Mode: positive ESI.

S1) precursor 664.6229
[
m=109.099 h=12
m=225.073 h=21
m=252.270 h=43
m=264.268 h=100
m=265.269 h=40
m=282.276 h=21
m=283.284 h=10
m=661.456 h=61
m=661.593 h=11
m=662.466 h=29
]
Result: Ion formula probably C42H82NO4+. A better scan would help confirm this. Much of the strong signal is not assigned to this ion. tR 708 s.

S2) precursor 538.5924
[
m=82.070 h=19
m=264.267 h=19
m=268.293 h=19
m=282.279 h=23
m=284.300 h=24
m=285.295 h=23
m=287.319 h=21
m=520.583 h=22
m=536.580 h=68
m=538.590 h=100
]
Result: Ion formula probably C36H76NO+. Much of the strong signal is not assigned to this ion. tR 637 s.

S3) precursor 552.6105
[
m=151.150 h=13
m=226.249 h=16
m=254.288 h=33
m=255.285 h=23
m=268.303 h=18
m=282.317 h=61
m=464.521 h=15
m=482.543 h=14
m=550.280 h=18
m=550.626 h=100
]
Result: Ion formula probably C37H78NO+. A better scan would help confirm this. Much of the strong signal is not assigned to this ion. tR 713 s.

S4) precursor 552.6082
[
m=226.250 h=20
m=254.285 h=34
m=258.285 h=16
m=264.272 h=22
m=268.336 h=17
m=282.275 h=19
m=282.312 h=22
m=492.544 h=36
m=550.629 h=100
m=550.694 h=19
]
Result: Ion formula probably C37H78NO+. A better scan would help confirm this. Much of the strong signal is not assigned to this ion. tR 714 s.

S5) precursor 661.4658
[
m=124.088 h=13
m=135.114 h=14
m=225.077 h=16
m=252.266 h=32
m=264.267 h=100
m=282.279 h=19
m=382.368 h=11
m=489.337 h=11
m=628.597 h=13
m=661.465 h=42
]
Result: Ion formula probably C37H66NaO8+. Another ion of the same compound would help confirm this. Much of the strong signal is not assigned to this ion. tR 705 s.

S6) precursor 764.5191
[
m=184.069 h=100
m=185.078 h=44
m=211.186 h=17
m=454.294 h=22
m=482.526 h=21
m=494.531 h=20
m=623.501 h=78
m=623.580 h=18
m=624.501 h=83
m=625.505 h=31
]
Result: Ion formula probably C43H75NO8P+. tR 736 s.

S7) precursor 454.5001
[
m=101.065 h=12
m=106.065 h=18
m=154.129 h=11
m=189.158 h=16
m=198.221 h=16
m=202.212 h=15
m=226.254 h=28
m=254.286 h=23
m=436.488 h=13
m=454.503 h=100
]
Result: Neutral losses: H2O to 436.488. Small ions: 106.065 C7H8N+. tR 712 s.

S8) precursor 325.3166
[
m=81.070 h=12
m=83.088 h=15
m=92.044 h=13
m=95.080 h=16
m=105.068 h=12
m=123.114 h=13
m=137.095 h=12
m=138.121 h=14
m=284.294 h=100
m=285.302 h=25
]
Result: Small ions: 81.070 C6H9+. tR 611 s.

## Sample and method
Organism listed for the study: Pseudomonas aeruginosa group
MS platform: maXis
Material: sputum culture in artificial CF medium
Setting: pH 5.5
Study: WinCF pH Experiments
